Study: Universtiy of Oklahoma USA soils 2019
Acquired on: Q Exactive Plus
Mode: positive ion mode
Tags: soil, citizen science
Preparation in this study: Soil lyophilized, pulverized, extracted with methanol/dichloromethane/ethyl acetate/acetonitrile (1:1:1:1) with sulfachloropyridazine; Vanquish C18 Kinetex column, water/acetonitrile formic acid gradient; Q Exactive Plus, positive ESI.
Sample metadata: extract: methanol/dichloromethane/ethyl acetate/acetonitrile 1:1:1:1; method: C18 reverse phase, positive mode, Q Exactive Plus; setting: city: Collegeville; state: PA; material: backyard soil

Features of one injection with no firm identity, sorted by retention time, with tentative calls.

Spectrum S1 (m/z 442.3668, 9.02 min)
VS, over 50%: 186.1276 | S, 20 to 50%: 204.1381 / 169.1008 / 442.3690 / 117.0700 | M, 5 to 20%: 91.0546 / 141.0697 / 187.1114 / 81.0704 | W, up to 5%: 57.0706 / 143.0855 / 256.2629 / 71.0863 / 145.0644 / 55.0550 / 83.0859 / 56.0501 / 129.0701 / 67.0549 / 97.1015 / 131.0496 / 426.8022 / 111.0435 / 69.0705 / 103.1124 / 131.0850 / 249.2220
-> Best ion formula, uncertain: C29H48NO2+.
Peak formulas, by exact mass: m/z 57.0706 C4H9+; m/z 81.0704 C6H9+; m/z 91.0546 C7H7+; m/z 117.0700 C9H9+; m/z 141.0697 C11H9+; m/z 169.1008 C13H13+; m/z 186.1276 C13H16N+; m/z 187.1114 C13H15O+; m/z 204.1381 C13H18NO+; m/z 442.3690 C29H48NO2+ (precursor)

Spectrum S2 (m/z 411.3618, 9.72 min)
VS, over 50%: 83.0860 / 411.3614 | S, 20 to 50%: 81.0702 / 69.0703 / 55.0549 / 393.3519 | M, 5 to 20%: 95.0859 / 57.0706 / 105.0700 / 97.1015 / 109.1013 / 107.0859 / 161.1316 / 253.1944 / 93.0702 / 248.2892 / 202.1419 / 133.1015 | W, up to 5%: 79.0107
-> Composition C29H47O+; not identified further. Class: Steroids and steroid derivatives. A better scan would help confirm this.
Peak formulas, by exact mass: m/z 55.0549 C4H7+; m/z 57.0706 C4H9+; m/z 69.0703 C5H9+; m/z 81.0702 C6H9+; m/z 83.0860 C6H11+; m/z 93.0702 C7H9+; m/z 95.0859 C7H11+; m/z 97.1015 C7H13+; m/z 105.0700 C8H9+; m/z 107.0859 C8H11+; m/z 109.1013 C8H13+; m/z 133.1015 C10H13+; m/z 253.1944 C19H25+; m/z 393.3519 C29H45+; m/z 411.3614 C29H47O+ (precursor)

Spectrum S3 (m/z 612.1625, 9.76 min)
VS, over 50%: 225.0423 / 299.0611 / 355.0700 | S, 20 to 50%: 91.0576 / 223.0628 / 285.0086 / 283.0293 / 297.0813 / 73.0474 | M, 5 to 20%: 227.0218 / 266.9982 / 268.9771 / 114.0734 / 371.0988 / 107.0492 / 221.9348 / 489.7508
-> Reads as siloxane background ion.

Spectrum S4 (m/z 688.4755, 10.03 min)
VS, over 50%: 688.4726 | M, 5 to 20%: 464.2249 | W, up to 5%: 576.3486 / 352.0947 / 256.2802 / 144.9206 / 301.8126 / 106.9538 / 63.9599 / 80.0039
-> Ranked ion formulas (unconfirmed): C33H71NO11P+ 0.22.

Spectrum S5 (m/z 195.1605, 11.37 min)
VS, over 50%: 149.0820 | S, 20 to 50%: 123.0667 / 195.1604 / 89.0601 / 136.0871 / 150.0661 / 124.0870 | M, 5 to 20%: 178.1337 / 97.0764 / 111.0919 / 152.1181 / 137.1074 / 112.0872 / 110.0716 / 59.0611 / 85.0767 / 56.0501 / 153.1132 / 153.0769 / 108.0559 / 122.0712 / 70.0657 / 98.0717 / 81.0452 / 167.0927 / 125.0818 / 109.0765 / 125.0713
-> Best ion formula, uncertain: C10H19N4+.
Peak formulas, by exact mass: m/z 56.0501 C3H6N+; m/z 59.0611 C2H7N2+; m/z 70.0657 C4H8N+; m/z 81.0452 C4H5N2+; m/z 85.0767 C4H9N2+; m/z 97.0764 C5H9N2+; m/z 98.0717 C4H8N3+; m/z 108.0559 C5H6N3+; m/z 109.0765 C6H9N2+; m/z 110.0716 C5H8N3+; m/z 111.0919 C6H11N2+; m/z 112.0872 C5H10N3+; m/z 122.0712 C6H8N3+; m/z 123.0667 C5H7N4+; m/z 124.0870 C6H10N3+; m/z 125.0818 C5H9N4+; m/z 136.0871 C7H10N3+; m/z 137.1074 C8H13N2+; m/z 152.1181 C8H14N3+; m/z 153.1132 C7H13N4+; m/z 178.1337 C10H16N3+; m/z 195.1604 C10H19N4+ (precursor)

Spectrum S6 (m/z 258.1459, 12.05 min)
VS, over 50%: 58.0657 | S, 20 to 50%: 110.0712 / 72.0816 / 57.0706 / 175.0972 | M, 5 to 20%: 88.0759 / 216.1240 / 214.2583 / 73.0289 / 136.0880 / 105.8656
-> Best ion formula, uncertain: C12H16N7+. A better scan would help confirm this.
Peak formulas, by exact mass: m/z 57.0706 C4H9+; m/z 58.0657 C3H8N+; m/z 72.0816 C4H10N+; m/z 110.0712 C5H8N3+; m/z 136.0880 C7H10N3+; m/z 175.0972 C9H11N4+; m/z 216.1240 C11H14N5+
